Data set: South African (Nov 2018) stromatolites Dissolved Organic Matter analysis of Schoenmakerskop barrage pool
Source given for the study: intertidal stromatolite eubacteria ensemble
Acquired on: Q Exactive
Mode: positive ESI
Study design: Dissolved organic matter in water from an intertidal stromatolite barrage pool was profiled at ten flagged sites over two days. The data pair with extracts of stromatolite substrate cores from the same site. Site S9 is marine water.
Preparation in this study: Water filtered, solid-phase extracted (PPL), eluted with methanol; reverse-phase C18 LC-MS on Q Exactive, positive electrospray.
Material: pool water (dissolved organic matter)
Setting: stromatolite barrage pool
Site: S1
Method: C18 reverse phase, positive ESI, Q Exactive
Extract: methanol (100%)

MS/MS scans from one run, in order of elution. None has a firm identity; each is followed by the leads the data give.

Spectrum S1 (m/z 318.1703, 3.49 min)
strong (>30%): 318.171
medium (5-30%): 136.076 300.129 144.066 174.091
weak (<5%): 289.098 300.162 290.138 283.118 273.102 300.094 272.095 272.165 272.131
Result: Ion formula probably C18H24NO4+.

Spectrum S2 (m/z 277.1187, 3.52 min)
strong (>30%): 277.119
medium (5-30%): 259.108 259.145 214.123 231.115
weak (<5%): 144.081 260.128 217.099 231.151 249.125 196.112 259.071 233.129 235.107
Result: Ion formula C14H17N2O4+; adduct and structure open.

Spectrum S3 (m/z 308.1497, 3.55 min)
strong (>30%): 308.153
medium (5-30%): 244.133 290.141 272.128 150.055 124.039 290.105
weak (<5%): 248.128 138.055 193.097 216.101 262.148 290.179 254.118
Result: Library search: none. No confident formula. Precursor loses 2 H2O to 272.128, 3 H2O to 254.118, C2H4O2 to 248.128, CH2O2 + H2O to 244.133. By mass alone: 138.055 C7H8NO2+, 124.039 C6H6NO2+.

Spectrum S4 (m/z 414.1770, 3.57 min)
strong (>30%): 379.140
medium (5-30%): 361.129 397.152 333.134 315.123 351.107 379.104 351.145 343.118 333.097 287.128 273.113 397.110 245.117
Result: Ion C19H28NO9+, likely [M+NH4]+ of C19H24O9; structure open.

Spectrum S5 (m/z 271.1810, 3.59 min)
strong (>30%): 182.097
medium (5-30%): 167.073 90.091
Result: Likely Doxylamine, CN(C)CCOC(C)(c1ccccc1)c1ccccn1 (C17H22N2O, [M+H]+).
Possible structures for C17H22N2O [M+H]+ (probability): Doxylamine, CN(C)CCOC(C)(c1ccccc1)c1ccccn1 0.87; something else 0.13
Assigned peaks: 182.097: C13H12N+ loss of C4H11NO; 167.073: C12H9N+•; 90.091: C4H12NO+ loss of C13H11N

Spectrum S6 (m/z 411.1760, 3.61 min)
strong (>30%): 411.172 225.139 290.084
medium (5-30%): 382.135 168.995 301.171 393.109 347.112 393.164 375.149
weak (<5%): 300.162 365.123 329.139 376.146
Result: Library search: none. No confident formula.

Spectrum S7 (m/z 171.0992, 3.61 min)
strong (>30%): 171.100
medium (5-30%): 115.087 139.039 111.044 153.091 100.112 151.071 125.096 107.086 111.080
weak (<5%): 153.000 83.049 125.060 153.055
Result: Ion formula C7H16NaO3+; adduct and structure open. Another ion of the same compound would help confirm this.

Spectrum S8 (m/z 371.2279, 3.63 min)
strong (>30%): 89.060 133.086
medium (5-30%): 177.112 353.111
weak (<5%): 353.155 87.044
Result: Likely Octaethylene glycol, OCCOCCOCCOCCOCCOCCOCCOCCO (C16H34O9, [M+H]+).
Possible structures for C16H34O9 [M+H]+ (probability): Octaethylene glycol, OCCOCCOCCOCCOCCOCCOCCOCCO 0.90; something else 0.10
Assigned peaks: 177.112: C8H17O4+ loss of C8H18O5; 133.086: C6H13O3+; 89.060: C4H9O2+; 87.044: C4H7O2+

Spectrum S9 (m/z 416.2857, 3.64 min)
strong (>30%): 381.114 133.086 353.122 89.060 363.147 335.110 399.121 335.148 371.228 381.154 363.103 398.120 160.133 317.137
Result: Ion formula probably C18H42NO9+. This scan alone may not settle the call.

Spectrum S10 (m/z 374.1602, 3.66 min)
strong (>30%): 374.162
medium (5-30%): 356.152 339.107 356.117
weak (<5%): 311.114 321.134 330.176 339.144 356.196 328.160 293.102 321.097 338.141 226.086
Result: Ion formula probably C20H24NO6+. This scan alone may not settle the call.

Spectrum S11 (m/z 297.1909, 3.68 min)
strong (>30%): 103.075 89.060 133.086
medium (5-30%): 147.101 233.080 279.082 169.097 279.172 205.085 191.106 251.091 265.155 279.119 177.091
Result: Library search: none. Formula candidates: C13H29O7+ 0.44. By mass alone: 169.097 C8H13N2O2+, 147.101 C7H15O3+, 133.086 C6H13O3+, 103.075 C5H11O2+, 89.060 C4H9O2+. Commonly read as 133.086 (polyethylene glycol unit), 89.060 (polyethylene glycol unit), though other structures fit.

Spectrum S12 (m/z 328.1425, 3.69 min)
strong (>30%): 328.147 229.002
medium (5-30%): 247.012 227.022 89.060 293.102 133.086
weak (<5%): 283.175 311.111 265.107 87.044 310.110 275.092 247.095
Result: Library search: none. No confident formula. By mass alone: 133.086 C6H13O3+, 89.060 C4H9O2+, 87.044 C4H7O2+.

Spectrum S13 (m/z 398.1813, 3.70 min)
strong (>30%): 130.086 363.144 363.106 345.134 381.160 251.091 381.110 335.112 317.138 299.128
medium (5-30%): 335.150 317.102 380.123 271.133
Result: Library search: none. No confident formula. Precursor loses H2O + NH3 to 363.144. By mass alone: 130.086 C6H12NO2+.

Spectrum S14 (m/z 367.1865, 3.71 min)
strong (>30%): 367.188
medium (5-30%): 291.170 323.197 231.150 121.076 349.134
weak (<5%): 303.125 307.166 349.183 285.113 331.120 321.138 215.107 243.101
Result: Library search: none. Formula candidates: C18H27N2O6+ 0.41. Precursor loses CO2 to 323.197, C2H4O2 to 307.166. By mass alone: 121.076 C7H9N2+.

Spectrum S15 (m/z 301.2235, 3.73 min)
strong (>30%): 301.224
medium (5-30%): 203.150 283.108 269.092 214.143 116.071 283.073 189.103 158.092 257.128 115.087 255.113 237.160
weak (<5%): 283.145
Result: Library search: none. No confident formula. By mass alone: 158.092 C6H12N3O2+, 116.071 C5H10NO2+, 115.087 C5H11N2O+.

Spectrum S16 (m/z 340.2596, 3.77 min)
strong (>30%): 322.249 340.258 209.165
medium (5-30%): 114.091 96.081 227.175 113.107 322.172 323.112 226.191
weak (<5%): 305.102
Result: [M+H]+ of C18H33N3O3; best candidate, uncertain: O=C1CCCCCNC(=O)CCCCCNC(=O)CCCCCN1.
Possible structures (probability): O=C1CCCCCNC(=O)CCCCCNC(=O)CCCCCN1 as [M+H]+ 0.68; 6-[6-(6-aminohexanoylamino)hexanoylamino]hexanoic acid, NCCCCCC(=O)NCCCCCC(=O)NCCCCCC(=O)O as [M+H-H2O]+ 0.03; something else 0.29
Assigned peaks: 340.258: C18H34N3O3+ precursor; 322.249: C18H32N3O2+ loss of H2O; 227.175: C12H23N2O2+ loss of C6H11NO; 226.191: C12H24N3O+ loss of C6H10O2; 209.165: C12H21N2O+ loss of C6H13NO2; 114.091: C6H12NO+; 113.107: C6H13N2+; 96.081: C6H10N+

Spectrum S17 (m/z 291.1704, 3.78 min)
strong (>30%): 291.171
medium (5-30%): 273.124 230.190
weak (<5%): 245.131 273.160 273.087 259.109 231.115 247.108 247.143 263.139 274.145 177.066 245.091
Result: Ion formula probably C16H23N2O3+. Another ion of the same compound would help confirm this.

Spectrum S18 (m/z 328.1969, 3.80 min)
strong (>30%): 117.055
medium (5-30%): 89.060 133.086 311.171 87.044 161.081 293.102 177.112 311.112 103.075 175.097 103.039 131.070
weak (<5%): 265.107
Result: Tentatively COC(=O)COCCOCCOCCOCCOCCO or a related isomer (C13H26O8, [M+NH4]+).
Possible structures for C13H26O8 [M+NH4]+ (probability): COC(=O)COCCOCCOCCOCCOCCO 0.24; something else 0.76
Assigned peaks: 311.171: C13H27O8+ loss of NH3; 177.112: C8H17O4+ loss of C5H13NO4; 175.097: C8H15O4+ loss of C5H15NO4; 161.081: C7H13O4+ loss of C6H17NO4; 133.086: C6H13O3+ loss of C7H17NO5; 131.070: C6H11O3+ loss of C7H19NO5; 117.055: C5H9O3+; 103.075: C5H11O2+; 103.039: C4H7O3+; 89.060: C4H9O2+; 87.044: C4H7O2+

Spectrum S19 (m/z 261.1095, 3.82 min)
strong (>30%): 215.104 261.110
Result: [M+K]+ of C10H22O5; best candidate, uncertain: Tetraglyme, COCCOCCOCCOCCOC. Another ion of the same compound would help confirm this.
Assigned peaks: 261.110: C10H22KO5+ precursor; 215.104: C9H20KO3+ loss of CH2O2

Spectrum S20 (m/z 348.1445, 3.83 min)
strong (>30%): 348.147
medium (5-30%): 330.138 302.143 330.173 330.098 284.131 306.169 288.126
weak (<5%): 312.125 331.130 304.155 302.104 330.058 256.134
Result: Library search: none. No confident formula. Precursor loses CO2 to 304.155.

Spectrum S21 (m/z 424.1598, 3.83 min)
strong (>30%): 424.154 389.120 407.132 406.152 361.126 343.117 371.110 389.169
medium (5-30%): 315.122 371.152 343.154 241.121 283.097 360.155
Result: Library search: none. No confident formula. Precursor loses NH3 to 407.132.

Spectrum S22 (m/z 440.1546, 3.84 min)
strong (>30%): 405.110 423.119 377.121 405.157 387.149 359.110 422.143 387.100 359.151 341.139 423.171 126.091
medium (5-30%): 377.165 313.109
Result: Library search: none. No confident formula. Precursor loses H2O to 422.143. By mass alone: 126.091 C7H12NO+.

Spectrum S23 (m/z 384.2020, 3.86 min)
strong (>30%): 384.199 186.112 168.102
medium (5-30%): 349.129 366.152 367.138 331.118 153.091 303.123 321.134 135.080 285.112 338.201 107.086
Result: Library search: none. No confident formula. By mass alone: 168.102 C9H14NO2+, 153.091 C9H13O2+, 135.080 C9H11O+, 107.086 C8H11+.

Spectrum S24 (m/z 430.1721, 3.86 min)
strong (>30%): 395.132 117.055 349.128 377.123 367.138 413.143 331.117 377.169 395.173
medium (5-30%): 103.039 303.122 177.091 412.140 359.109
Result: Ion formula C19H28NO10+; adduct and structure open.
Assigned peaks: 413.143: C19H25O10+ loss of NH3; 377.169: C16H27NO9+•; 377.123: C19H21O8+ loss of 2 H2O + NH3; 367.138: C18H23O8+ loss of CH5NO2; 349.128: C18H21O7+ loss of CH7NO3; 331.117: C18H19O6+ loss of CH9NO4; 303.122: C17H19O5+ loss of C2H9NO5; 177.091: C11H13O2+; 117.055: C5H9O3+; 103.039: C4H7O3+

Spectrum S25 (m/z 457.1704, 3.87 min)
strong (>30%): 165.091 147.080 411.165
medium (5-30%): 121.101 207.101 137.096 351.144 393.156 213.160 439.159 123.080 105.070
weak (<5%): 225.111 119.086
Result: Ion C21H29O11+, likely [M+H]+ of C21H28O11; structure open.
Assigned peaks: 439.159: C21H27O10+ loss of H2O; 411.165: C20H27O9+ loss of CH2O2; 351.144: C18H23O7+ loss of C3H6O4; 207.101: C12H15O3+; 165.091: C10H13O2+; 147.080: C10H11O+; 137.096: C9H13O+; 123.080: C8H11O+; 121.101: C9H13+; 119.086: C9H11+; 105.070: C8H9+

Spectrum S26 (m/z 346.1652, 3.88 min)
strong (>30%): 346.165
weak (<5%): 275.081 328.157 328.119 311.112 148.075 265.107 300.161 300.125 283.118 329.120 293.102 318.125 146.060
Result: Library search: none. No confident formula. By mass alone: 148.075 C9H10NO+.

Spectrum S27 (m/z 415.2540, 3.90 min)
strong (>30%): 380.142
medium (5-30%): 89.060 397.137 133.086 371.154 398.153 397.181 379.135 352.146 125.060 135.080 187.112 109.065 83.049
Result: Ion formula C18H39O10+; adduct and structure open. This scan alone may not settle the call.

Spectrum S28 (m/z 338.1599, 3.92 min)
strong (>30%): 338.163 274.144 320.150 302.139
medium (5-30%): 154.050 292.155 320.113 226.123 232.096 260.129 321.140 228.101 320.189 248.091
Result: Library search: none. No confident formula. Precursor loses 2 H2O to 302.139, CH2O2 + H2O to 274.144. By mass alone: 154.050 C7H8NO3+.

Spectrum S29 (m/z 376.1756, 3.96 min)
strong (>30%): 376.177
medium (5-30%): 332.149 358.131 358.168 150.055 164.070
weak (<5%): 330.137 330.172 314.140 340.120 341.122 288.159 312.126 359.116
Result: Ion formula probably C20H26NO6+.
Assigned peaks: 376.177: C20H26NO6+ precursor; 332.149: C18H22NO5+ loss of C2H4O; 288.159: C17H22NO3+ loss of C3H4O3; 164.070: C9H10NO2+; 150.055: C8H8NO2+
